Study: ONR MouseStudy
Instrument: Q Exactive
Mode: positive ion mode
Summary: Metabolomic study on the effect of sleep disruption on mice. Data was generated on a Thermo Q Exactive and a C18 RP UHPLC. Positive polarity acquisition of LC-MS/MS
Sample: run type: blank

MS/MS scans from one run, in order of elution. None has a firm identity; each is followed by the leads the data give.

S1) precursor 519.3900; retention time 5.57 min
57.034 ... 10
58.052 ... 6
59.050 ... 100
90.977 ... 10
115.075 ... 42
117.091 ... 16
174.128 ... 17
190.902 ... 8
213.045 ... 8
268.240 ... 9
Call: By mass alone: 174.128 C12H16N+, 59.050 C3H7O+, 57.034 C3H5O+.

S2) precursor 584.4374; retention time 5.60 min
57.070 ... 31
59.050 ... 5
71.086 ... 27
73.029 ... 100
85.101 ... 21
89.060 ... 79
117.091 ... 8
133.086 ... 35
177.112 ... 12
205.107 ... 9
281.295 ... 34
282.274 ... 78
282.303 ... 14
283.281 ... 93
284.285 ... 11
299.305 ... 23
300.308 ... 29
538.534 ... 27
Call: The ion is C29H62NO10+. This scan alone may not settle the call. Much of the strong signal is not assigned to this ion.

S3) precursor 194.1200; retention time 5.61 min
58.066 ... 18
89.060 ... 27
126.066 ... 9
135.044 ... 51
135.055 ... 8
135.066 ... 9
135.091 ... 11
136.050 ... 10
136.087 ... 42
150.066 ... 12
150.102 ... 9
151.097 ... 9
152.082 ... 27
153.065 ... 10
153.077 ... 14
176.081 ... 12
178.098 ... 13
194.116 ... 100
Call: Likely formula C11H15NO2 ([M+H]+, ion C11H16NO2+).

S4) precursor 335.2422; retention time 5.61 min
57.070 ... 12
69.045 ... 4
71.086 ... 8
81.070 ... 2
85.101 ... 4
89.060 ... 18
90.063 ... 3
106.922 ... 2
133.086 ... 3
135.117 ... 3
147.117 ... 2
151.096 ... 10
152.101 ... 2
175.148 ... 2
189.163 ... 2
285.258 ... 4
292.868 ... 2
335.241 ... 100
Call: By mass alone: 147.117 C11H15+, 135.117 C10H15+, 133.086 C6H13O3+, 89.060 C4H9O2+, 85.101 C6H13+, 81.070 C6H9+, 71.086 C5H11+, 69.045 C3H5N2+, 57.070 C4H9+. Commonly read as 133.086 (polyethylene glycol unit), 89.060 (polyethylene glycol unit), though other structures fit. Ranked ion formulas (unconfirmed): C17H35O6+ 0.35.

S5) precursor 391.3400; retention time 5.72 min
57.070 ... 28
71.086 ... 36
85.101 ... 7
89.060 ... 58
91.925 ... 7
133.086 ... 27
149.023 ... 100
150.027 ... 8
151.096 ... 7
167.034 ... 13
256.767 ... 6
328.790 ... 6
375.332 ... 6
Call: Tentative composition C22H47O5+.
Assigned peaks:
m/z 57.070 C4H9+
m/z 71.086 C5H11+
m/z 85.101 C6H13+
m/z 151.096 C6H15O4+

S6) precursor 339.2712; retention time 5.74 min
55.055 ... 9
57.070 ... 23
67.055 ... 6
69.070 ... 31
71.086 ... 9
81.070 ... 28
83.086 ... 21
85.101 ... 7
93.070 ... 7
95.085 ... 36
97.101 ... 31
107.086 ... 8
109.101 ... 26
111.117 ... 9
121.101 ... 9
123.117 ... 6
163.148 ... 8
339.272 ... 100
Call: By mass alone: 163.148 C12H19+, 123.117 C9H15+, 121.101 C9H13+, 111.117 C8H15+, 109.101 C8H13+, 107.086 C8H11+, 97.101 C7H13+, 95.085 C7H11+, 93.070 C7H9+, 85.101 C6H13+, 83.086 C6H11+, 81.070 C6H9+, 71.086 C5H11+, 69.070 C5H9+, 67.055 C5H7+, 57.070 C4H9+, 55.055 C4H7+.

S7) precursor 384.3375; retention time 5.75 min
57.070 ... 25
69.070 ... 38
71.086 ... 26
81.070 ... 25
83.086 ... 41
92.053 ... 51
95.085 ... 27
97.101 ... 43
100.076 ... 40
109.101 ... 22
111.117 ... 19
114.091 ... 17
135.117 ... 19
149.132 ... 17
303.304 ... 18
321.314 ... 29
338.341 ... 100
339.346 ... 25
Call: By mass alone: 149.132 C11H17+, 135.117 C10H15+, 111.117 C8H15+, 109.101 C8H13+, 97.101 C7H13+, 95.085 C7H11+, 83.086 C6H11+, 81.070 C6H9+, 71.086 C5H11+, 69.070 C5H9+, 57.070 C4H9+.

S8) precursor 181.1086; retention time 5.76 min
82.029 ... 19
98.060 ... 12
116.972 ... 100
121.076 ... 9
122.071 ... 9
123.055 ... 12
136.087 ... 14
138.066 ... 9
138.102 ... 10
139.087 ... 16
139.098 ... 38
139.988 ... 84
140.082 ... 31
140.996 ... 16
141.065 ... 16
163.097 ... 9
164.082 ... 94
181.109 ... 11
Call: The ion is C8H13N4O+.
Assigned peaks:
m/z 82.029 C4H4NO+ (loss of C4H9N3)
m/z 98.060 C5H8NO+ (loss of C3H5N3)
m/z 121.076 C7H9N2+ (loss of CH4N2O)
m/z 122.071 C6H8N3+ (loss of C2H5NO)
m/z 123.055 C6H7N2O+ (loss of C2H6N2)
m/z 136.087 C7H10N3+ (loss of CH3NO)
m/z 138.066 C6H8N3O+ (loss of C2H5N)
m/z 138.102 C7H12N3+ (loss of HNCO)
m/z 139.087 C7H11N2O+ (loss of CH2N2)
m/z 139.098 C6H11N4+ (loss of C2H2O)
m/z 140.082 C6H10N3O+ (loss of C2H3N)
m/z 163.097 C8H11N4+ (loss of H2O)
m/z 164.082 C8H10N3O+ (loss of NH3)
m/z 181.109 C8H13N4O+ (precursor)
